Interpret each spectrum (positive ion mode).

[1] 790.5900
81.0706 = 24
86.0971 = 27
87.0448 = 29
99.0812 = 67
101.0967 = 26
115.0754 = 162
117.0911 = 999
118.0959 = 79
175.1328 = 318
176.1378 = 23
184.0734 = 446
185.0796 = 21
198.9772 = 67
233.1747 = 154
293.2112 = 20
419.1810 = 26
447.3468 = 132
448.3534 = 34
Small ions: 117.0911 C6H13O2+, 115.0754 C6H11O2+. Formula: undetermined. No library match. RT = 5.1 min

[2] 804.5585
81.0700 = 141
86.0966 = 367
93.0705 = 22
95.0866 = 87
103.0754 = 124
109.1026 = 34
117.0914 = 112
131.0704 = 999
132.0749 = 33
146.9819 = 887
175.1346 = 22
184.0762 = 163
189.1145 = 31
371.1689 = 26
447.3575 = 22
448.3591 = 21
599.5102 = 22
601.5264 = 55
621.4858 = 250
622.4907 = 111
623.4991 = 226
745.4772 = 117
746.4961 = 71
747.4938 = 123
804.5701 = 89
Small ions: 131.0704 C6H11O3+, 117.0914 C6H13O2+, 103.0754 C5H11O2+, 86.0966 C5H12N+, 81.0700 C6H9+. Formula: undetermined. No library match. RT = 5.1 min

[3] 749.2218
81.0705 = 68 [C6H9+]
85.1017 = 27
95.0862 = 105 [C7H11+]
105.0710 = 38
131.0716 = 40
147.0442 = 663 [C9H7O2+]
148.0491 = 46
161.0502 = 28
161.0600 = 206 [C10H9O2+]
179.0718 = 91
181.0524 = 132
184.0495 = 301 [C10H9NaO2+•]
184.0751 = 67
185.0577 = 204 [C10H10NaO2+]
186.0300 = 50
191.0728 = 119
193.0880 = 64
215.0681 = 999 [C11H12NaO3+]
216.0567 = 30
216.0751 = 143 [C11H13NaO3+•]
230.0590 = 171
231.0633 = 32
282.0878 = 36
365.1071 = 134
371.1138 = 276 [C20H19O7+]
372.1189 = 46
378.1073 = 205 [C20H19NaO6+•]
393.0950 = 664 [C20H18NaO7+]
394.0600 = 34
394.1074 = 150
437.2003 = 65
484.8139 = 33
577.5167 = 244
580.6375 = 39
585.1863 = 35
749.2190 = 236 [precursor]
Ion C40H38NaO13+, likely [M+Na]+ of C40H38O13; structure open. Confidence 0.79. RT = 4.9 min

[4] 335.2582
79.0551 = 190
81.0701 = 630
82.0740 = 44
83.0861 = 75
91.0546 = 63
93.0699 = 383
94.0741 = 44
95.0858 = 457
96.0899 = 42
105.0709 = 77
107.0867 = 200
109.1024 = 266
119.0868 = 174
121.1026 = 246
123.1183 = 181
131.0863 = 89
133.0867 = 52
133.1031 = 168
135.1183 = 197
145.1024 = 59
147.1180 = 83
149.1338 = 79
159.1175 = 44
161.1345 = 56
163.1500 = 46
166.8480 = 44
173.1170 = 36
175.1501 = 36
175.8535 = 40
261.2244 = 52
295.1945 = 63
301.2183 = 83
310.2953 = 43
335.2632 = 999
Small ions: 159.1175 C12H15+, 133.0867 C6H13O3+, 95.0858 C7H11+, 93.0699 C7H9+, 91.0546 C7H7+, 83.0861 C6H11+, 81.0701 C6H9+. Candidate ion formulas, none certain: C21H35O3+ 0.31. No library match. RT = 5.1 min

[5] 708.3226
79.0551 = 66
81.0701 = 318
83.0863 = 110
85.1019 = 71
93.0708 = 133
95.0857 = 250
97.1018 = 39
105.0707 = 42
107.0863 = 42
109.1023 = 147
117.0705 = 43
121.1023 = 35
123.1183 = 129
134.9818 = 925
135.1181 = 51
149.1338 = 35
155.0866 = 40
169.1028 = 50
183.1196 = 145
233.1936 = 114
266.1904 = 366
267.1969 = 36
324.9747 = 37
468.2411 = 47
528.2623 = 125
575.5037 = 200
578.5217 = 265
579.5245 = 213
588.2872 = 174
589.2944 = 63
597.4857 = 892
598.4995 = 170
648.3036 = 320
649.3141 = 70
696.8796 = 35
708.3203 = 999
Small ions: 95.0857 C7H11+, 85.1019 C6H13+, 81.0701 C6H9+. Formula: undetermined. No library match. RT = 5.0 min

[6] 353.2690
79.0544 = 240 [C6H7+]
81.0701 = 715 [C6H9+]
83.0865 = 84 [C6H11+]
91.0550 = 116 [C7H7+]
93.0700 = 366 [C7H9+]
95.0856 = 739 [C7H11+]
105.0700 = 147 [C8H9+]
107.0856 = 344 [C8H11+]
109.1013 = 414 [C8H13+]
119.0856 = 153 [C9H11+]
121.1012 = 384 [C9H13+]
123.1168 = 292 [C9H15+]
131.0855 = 224 [C10H11+]
133.1011 = 141 [C10H13+]
135.1169 = 396 [C10H15+]
137.1341 = 95
145.1014 = 205 [C11H13+]
147.0440 = 131 [C9H7O2+]
147.1169 = 150 [C11H15+]
149.1328 = 349 [C11H17+]
150.0776 = 129
159.1190 = 198
161.1326 = 162 [C12H17+]
163.1483 = 267 [C12H19+]
173.1324 = 243 [C13H17+]
187.1507 = 109
213.1453 = 77
230.1398 = 387
243.2108 = 350 [C18H27+]
244.2175 = 98
261.2209 = 999 [C18H29O+ (C3H8O3 lost)]
262.2243 = 264
308.9005 = 212
335.2581 = 164 [C21H35O3+ (H2O lost)]
336.2678 = 77
353.2680 = 191 [precursor]
Tentatively the lipid MG 18:3 (C21H36O4, [M+H]+). Confidence 0.56. RT = 5.0 min

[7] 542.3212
86.0966 = 158 [C5H12N+]
87.0448 = 23
89.0605 = 41
103.0402 = 109
104.1070 = 999 [C5H14NO+]
105.1115 = 34
117.0922 = 30
146.9821 = 248 [C2H5NaO4P+]
177.1135 = 27
371.1705 = 126
372.1733 = 31
483.2485 = 517 [C23H41NaO7P+ (C3H9N lost)]
484.2522 = 184
485.2601 = 25
542.3220 = 166 [precursor]
Ion C26H50NNaO7P+, likely [M+Na]+ of C26H50NO7P; structure open. Confidence 0.94. RT = 5.1 min

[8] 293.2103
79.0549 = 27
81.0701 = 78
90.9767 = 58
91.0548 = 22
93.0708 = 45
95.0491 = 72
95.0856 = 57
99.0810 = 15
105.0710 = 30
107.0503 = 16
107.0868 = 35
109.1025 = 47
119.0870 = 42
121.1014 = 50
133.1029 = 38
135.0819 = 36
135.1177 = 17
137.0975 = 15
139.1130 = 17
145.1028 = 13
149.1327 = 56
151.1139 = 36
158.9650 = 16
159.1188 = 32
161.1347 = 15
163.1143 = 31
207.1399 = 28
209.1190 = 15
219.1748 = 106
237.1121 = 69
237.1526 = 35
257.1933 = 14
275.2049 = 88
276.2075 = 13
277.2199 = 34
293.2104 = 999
Tentative composition C18H29O3+. RT = 5.1 min

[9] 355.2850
79.0550 = 68 [C6H7+]
81.0701 = 842 [C6H9+]
83.0864 = 223 [C6H11+]
90.9769 = 344
91.0550 = 156 [C7H7+]
93.0708 = 187 [C7H9+]
95.0857 = 789 [C7H11+]
97.1019 = 137 [C7H13+]
105.0706 = 77 [C8H9+]
107.0867 = 192
109.1013 = 480 [C8H13+]
119.0863 = 87 [C9H11+]
121.1013 = 313 [C9H13+]
123.1168 = 283 [C9H15+]
133.0662 = 143
133.1029 = 227
135.1178 = 87 [C10H15+]
147.0440 = 999
147.1184 = 192
148.0493 = 151
149.1346 = 147
151.1494 = 83
161.0619 = 209
161.1328 = 260 [C12H17+]
163.1489 = 118 [C12H19+]
175.1498 = 150
193.0864 = 282
213.1452 = 224
220.9349 = 294
245.2269 = 507 [C18H29+]
246.2325 = 84
263.2371 = 491 [C18H31O+ (C3H8O3 lost)]
264.2442 = 78
288.9263 = 165
308.9045 = 242
337.2729 = 427 [C21H37O3+ (H2O lost)]
The ion is C21H39O4+. Confidence 1.00. RT = 5.0 min

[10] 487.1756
105.0702 = 47 [C8H9+]
119.0504 = 32
122.0377 = 37
133.0652 = 60 [C9H9O+]
137.0598 = 999 [C8H9O2+]
138.0630 = 92
147.0441 = 231 [C9H7O2+]
161.0598 = 563 [C10H9O2+]
162.0633 = 74
199.0755 = 218 [C13H11O2+]
200.0816 = 33
203.0855 = 59 [C16H11+]
231.0806 = 197 [C17H11O+]
232.0857 = 76
248.0829 = 53
259.0753 = 220 [C18H11O2+]
260.0822 = 214
261.0869 = 56
263.1060 = 141 [C18H15O2+]
264.1140 = 42
276.0777 = 100 [C18H12O3+•]
277.0882 = 40
291.1011 = 960 [C19H15O3+]
292.1054 = 303
293.1138 = 30
308.1085 = 35
323.1274 = 276 [C20H19O4+]
324.1305 = 60
401.1671 = 157
419.1265 = 33
419.1777 = 712
420.1816 = 77
424.1915 = 32
437.1885 = 94
442.1934 = 120
447.3565 = 31
Ion C29H27O7+, likely [M+H]+ of C29H26O7; structure open. Confidence 0.86. RT = 5.0 min

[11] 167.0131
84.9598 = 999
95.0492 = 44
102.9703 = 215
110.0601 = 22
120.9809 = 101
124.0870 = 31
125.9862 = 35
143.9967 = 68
Reads as inorganic or metal-containing ion. Confidence 0.80. RT = 4.9 min

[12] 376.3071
81.0701 = 595 [C6H9+]
83.0862 = 104 [C6H11+]
93.0700 = 394 [C7H9+]
95.0866 = 318 [C7H11+]
97.1012 = 433 [C7H13+]
99.0807 = 473 [C6H11O+]
102.0925 = 210
105.0345 = 188 [C7H5O+]
107.0859 = 353 [C8H11+]
109.1011 = 477 [C8H13+]
111.0814 = 112 [C7H11O+]
117.0710 = 93
121.1023 = 97
123.1183 = 207
125.0962 = 616 [C8H13O+]
133.1026 = 203
135.0817 = 211
135.1172 = 452 [C10H15+]
149.0600 = 764 [C9H9O2+]
149.1346 = 321
150.0644 = 90
151.1130 = 110
153.0927 = 184
155.1089 = 245
159.1170 = 633 [C12H15+]
161.1349 = 189
173.1175 = 715 [C9H17O3+]
177.1275 = 675 [C12H17O+]
187.1329 = 416 [C10H19O3+]
203.1281 = 469 [C10H19O4+]
209.1570 = 263
241.1836 = 904
242.1862 = 107
277.2158 = 601 [C18H29O2+ (C2H13NO3 lost)]
311.2969 = 100
337.1047 = 999
Ion C20H42NO5+, likely [M+NH4]+ of C20H38O5; structure open. Confidence 0.94. RT = 5.0 min

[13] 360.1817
93.0613 = 22
95.0860 = 23
98.9679 = 21
100.8530 = 21
104.0714 = 85 [C4H10NO2+]
104.8818 = 20
105.0336 = 229 [C7H5O+]
106.0512 = 31
149.0599 = 999 [C9H9O2+]
150.0631 = 283
224.9334 = 25
Tentative composition C20H26NO5+. Confidence 0.53. RT = 5.0 min

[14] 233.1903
81.0703 = 12 [C6H9+]
88.0225 = 25
98.9812 = 10
121.1022 = 14 [C9H13+]
124.0884 = 74
136.9666 = 11
161.0984 = 14
165.0653 = 45
179.1087 = 22
193.1345 = 42
217.1582 = 91 [C15H21O+ (CH4 lost)]
233.1901 = 999 [precursor]
Ion C16H25O+, likely [M+H]+ of C16H24O; structure open. Confidence 0.74. RT = 5.0 min.
Possible structures for C16H24O [M+H]+ (probability): p-Octylacetophenone, CCCCCCCCc1ccc(C(C)=O)cc1, p=43%; 1-(3,5-ditert-butylphenyl)ethanone, CC(=O)c1cc(C(C)(C)C)cc(C(C)(C)C)c1, p=13%; none of these, p=44%

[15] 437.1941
81.0707 = 9
99.0662 = 7
107.0865 = 7
159.1188 = 6
279.8432 = 7
303.1230 = 15 [C17H19O5+]
348.7566 = 7
357.1501 = 19
371.1631 = 241
377.2064 = 8
437.1935 = 999 [precursor]
Tentatively Eplerenone, COC(=O)C1CC2=CC(=O)CCC2(C)C23OC2CC2(C)C(CCC24CCC(=O)O4)C13 (C24H30O6, [M+Na]+). Confidence 0.68. RT = 5.0 min.
Possible structures for C24H30O6 [M+Na]+ (probability): Eplerenone, COC(=O)C1CC2=CC(=O)CCC2(C)C23OC2CC2(C)C(CCC24CCC(=O)O4)C13, p=68%; none of these, p=32%

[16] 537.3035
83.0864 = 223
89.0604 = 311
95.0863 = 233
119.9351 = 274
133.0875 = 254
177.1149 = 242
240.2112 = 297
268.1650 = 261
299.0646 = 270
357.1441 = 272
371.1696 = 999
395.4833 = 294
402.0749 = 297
Tentative composition C27H46NaO9+. RT = 5.1 min

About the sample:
Organism: Zea mays
Acquired on: Q-Exactive
Preparation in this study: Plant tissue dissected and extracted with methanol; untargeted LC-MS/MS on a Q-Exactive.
Material: corn plant tissue
Treatment: untreated control
Extract: methanol
Title: Corn-Bacillus Interaction V
